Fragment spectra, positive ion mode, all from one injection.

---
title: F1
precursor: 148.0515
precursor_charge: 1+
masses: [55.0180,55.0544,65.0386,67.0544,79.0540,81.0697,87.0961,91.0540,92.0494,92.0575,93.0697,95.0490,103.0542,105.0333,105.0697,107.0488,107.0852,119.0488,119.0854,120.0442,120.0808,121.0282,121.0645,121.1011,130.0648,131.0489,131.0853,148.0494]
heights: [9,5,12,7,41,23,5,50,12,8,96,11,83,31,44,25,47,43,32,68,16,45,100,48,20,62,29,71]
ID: Fragments with one fitting formula: 107.0488 C7H7O+, 103.0542 C8H7+, 95.0490 C6H7O+, 92.0494 C6H6N+, 91.0540 C7H7+, 81.0697 C6H9+, 79.0540 C6H7+, 67.0544 C5H7+, 65.0386 C5H5+, 55.0544 C4H7+, 55.0180 C3H3O+. Possible markers: 91.0540 (benzyl or tropylium). It comes off at 2.9 min.

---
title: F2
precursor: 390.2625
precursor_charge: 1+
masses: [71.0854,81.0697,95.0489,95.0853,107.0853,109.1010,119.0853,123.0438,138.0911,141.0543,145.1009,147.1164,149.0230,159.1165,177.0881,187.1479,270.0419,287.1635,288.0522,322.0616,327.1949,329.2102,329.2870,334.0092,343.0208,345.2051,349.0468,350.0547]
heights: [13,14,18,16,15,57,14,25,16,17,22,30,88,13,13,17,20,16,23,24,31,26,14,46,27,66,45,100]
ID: Likely formula C23H32O4 ([M+NH4]+, ion C23H36NO4+). Confidence 0.96. It comes off at 5.7 min.
Assigned peaks: 71.0854: C5H11+; 81.0697: C6H9+; 95.0489: C6H7O+; 95.0853: C7H11+; 107.0853: C8H11+; 109.1010: C8H13+; 119.0853: C9H11+; 123.0438: C7H7O2+; 141.0543: C7H9O3+; 145.1009: C11H13+; 147.1164: C11H15+; 149.0230: C8H5O3+; 159.1165: C12H15+; 187.1479: C14H19+; 287.1635: C18H23O3+; 327.1949: C21H27O3+; 329.2102: C21H29O3+; 345.2051: C21H29O4+

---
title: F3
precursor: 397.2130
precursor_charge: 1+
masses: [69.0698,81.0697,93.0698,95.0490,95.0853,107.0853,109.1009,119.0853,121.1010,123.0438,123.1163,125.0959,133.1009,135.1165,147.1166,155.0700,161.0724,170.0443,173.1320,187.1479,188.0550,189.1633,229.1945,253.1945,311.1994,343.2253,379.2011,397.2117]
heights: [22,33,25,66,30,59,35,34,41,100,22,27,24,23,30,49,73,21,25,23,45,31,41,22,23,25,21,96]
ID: Fragments with one fitting formula: 173.1320 C13H17+, 155.0700 C8H11O3+, 147.1166 C11H15+, 135.1165 C10H15+, 133.1009 C10H13+, 125.0959 C8H13O+, 123.1163 C9H15+, 123.0438 C7H7O2+, 121.1010 C9H13+, 119.0853 C9H11+, 109.1009 C8H13+, 107.0853 C8H11+, 95.0853 C7H11+, 95.0490 C6H7O+, 93.0698 C7H9+, 81.0697 C6H9+, 69.0698 C5H9+. It comes off at 6.1 min.

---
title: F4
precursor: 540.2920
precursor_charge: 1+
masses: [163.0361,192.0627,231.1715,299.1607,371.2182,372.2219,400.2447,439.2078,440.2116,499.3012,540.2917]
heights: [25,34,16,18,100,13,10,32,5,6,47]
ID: Formula candidates: C29H43NNaO7+ 0.20. It comes off at 6.7 min.

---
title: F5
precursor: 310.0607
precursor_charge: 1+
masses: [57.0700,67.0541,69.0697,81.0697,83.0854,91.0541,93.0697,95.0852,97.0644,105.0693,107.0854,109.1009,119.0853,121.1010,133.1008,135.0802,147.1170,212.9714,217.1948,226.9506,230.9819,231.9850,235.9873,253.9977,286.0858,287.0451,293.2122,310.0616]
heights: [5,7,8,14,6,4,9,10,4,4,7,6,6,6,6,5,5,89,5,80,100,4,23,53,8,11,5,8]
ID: Reads as inorganic or metal-containing ion. This scan alone may not settle the call. Confidence 0.78. It comes off at 7.0 min.

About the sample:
Species: Alternaria
Acquired on: Q Exactive
Method: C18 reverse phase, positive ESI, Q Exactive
Time: 3 weeks
Material: fungal culture extract
Extract: ethyl acetate
Title: Chemical and Genetic Fungal Diversity
Repository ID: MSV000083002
